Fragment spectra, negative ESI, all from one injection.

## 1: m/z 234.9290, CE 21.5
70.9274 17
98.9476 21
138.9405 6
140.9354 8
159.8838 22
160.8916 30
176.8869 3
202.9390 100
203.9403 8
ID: Reads as inorganic or metal-containing ion. Confidence 0.80. Eluted at 35.4 min.

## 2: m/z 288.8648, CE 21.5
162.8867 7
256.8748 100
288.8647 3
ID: Reads as inorganic or metal-containing ion. Confidence 0.65. Eluted at 35.4 min.

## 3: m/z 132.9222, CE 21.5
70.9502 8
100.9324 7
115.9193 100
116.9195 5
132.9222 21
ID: Reads as inorganic or metal-containing ion. Confidence 0.80. Eluted at 35.4 min.

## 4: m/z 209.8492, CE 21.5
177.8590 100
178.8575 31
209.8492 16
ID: Reads as inorganic or metal-containing ion. Confidence 0.80. Eluted at 35.5 min.

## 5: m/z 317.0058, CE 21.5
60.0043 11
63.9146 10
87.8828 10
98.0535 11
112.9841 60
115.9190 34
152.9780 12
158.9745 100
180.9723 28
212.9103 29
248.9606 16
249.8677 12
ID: Reads as inorganic or metal-containing ion. Confidence 0.80. Eluted at 35.5 min.

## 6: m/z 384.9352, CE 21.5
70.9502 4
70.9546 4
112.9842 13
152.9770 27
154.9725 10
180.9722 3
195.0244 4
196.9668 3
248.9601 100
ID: Reads as inorganic or metal-containing ion. Confidence 0.80. Eluted at 35.4 min.

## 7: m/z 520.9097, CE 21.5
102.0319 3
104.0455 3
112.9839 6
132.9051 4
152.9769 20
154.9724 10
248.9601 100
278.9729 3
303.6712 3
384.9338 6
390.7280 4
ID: Reads as inorganic or metal-containing ion. Confidence 0.80. Eluted at 35.4 min.

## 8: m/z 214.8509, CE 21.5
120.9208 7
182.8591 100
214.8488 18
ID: Reads as inorganic or metal-containing ion. This scan alone may not settle the call. Confidence 0.78. The spectrum may be mixed. Eluted at 35.4 min.

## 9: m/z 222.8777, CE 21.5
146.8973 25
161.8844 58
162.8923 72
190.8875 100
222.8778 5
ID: Reads as inorganic or metal-containing ion. Confidence 0.80. Eluted at 35.5 min.

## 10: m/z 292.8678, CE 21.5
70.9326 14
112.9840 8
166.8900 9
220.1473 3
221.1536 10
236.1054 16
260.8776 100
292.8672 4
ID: Reads as inorganic or metal-containing ion. Confidence 0.80. Eluted at 35.5 min.

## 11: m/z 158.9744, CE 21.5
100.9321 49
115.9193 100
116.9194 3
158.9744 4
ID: Reads as inorganic or metal-containing ion. Confidence 0.80. Eluted at 35.4 min.

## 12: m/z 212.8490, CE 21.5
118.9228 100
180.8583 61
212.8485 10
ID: Reads as inorganic or metal-containing ion. Confidence 0.80. The spectrum may be mixed. Eluted at 35.4 min.

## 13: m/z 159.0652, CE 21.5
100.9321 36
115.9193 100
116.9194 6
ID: Reads as inorganic or metal-containing ion. Confidence 0.80. The spectrum may be mixed. Eluted at 35.4 min.

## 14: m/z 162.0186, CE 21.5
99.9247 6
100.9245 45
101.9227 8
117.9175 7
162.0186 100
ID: Reads as inorganic or metal-containing ion. Confidence 0.80. Eluted at 35.4 min.

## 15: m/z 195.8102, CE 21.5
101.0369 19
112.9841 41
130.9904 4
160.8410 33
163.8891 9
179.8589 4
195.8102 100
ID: Reads as inorganic or metal-containing ion. Confidence 0.80. Eluted at 35.5 min.

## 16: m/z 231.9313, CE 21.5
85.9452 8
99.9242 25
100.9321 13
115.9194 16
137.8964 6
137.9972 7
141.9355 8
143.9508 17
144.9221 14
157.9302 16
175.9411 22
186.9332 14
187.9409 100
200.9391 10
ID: Reads as inorganic or metal-containing ion. Confidence 0.80. Eluted at 35.5 min.

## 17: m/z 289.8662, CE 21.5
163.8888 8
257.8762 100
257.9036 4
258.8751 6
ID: Reads as inorganic or metal-containing ion. This scan alone may not settle the call. Confidence 0.78. Eluted at 35.5 min.

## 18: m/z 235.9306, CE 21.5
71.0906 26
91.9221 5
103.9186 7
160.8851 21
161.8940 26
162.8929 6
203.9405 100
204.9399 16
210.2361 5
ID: Reads as inorganic or metal-containing ion. Confidence 0.80. Eluted at 35.4 min.

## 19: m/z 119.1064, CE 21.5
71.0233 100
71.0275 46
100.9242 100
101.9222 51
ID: Reads as inorganic or metal-containing ion. This scan alone may not settle the call. Confidence 0.78. The spectrum may be mixed. Eluted at 35.4 min.

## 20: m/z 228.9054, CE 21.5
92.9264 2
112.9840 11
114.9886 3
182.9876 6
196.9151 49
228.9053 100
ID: Reads as inorganic or metal-containing ion. Confidence 0.80. Eluted at 35.5 min.

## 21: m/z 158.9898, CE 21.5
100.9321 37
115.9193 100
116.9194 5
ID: Reads as inorganic or metal-containing ion. Confidence 0.80. The spectrum may be mixed. Eluted at 35.4 min.

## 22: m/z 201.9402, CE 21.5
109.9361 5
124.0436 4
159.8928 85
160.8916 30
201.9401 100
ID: Reads as inorganic or metal-containing ion. Confidence 0.65. Eluted at 35.4 min.

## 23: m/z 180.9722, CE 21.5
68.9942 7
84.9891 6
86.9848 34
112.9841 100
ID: Reads as inorganic or metal-containing ion. Confidence 0.80. Eluted at 35.5 min.

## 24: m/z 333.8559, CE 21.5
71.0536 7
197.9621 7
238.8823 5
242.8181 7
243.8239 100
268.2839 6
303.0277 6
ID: Reads as inorganic or metal-containing ion. This scan alone may not settle the call. Confidence 0.78. Eluted at 35.4 min.

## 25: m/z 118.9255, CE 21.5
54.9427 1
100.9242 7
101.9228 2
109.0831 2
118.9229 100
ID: Reads as inorganic or metal-containing ion. Confidence 0.65. Eluted at 35.5 min.

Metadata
Sample origin: Solanum lycopersicum
Acquired on: Thermo Q Exactive Plus Orbitrap
Preparation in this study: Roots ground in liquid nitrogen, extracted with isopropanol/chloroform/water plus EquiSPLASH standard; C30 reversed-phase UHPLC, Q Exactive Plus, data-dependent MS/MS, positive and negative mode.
Sample: extract: isopropanol/chloroform/methanol lipid extraction; strain: Moneymaker; method: C30 reversed phase, negative mode; treatment: control (no waterlogging); material: roots
Project: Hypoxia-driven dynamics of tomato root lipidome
